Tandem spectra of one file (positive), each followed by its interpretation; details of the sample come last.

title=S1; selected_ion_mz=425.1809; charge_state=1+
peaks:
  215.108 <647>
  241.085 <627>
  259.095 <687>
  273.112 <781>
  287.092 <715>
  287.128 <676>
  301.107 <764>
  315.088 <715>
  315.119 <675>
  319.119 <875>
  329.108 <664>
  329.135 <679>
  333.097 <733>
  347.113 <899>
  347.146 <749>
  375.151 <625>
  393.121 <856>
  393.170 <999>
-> Tentative composition C21H29O9+. tR 5.8 min.

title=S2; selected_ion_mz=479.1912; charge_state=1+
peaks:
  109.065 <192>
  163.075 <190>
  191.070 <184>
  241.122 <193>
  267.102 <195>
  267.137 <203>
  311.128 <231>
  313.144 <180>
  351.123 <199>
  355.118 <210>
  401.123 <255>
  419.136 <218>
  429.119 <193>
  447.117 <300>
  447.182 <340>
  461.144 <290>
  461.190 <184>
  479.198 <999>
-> Tentative composition C24H31O10+. tR 5.8 min.
Fragment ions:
- 109.065 = C7H9O+
- 163.075 = C10H11O2+
- 191.070 = C11H11O3+
- 241.122 = C16H17O2+
- 267.102 = C17H15O3+
- 311.128 = C19H19O4+
- 313.144 = C19H21O4+
- 351.123 = C21H19O5+
- 419.136 = C21H23O9+
- 479.198 = C24H31O10+ precursor

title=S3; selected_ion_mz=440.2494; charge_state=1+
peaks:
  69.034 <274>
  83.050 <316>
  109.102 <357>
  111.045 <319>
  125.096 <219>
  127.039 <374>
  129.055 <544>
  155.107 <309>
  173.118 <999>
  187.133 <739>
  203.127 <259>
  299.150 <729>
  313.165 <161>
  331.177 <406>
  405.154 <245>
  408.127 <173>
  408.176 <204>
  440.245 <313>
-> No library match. Tentative formulas, best first: C19H38NO10+, score 0.71. Assuming C19H38NO10+: peaks explained: 331.177 C16H27O7+, 313.165 C16H25O6+, 187.133 C10H19O3+, 173.118 C9H17O3+, 155.107 C9H15O2+, 129.055 C6H9O3+, 127.039 C6H7O3+, 125.096 C8H13O+, 111.045 C6H7O2+, 109.102 C8H13+, 83.050 C5H7O+, 69.034 C4H5O+. tR 5.8 min.

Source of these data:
Source given for the study: dissolved organic matter
MS platform: Q Exactive Plus
Preparation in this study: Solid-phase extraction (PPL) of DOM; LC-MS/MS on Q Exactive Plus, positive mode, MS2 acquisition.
This injection: material: dissolved organic matter, PPL extract
Dataset: NIOZ data for DOM interlaboratory study
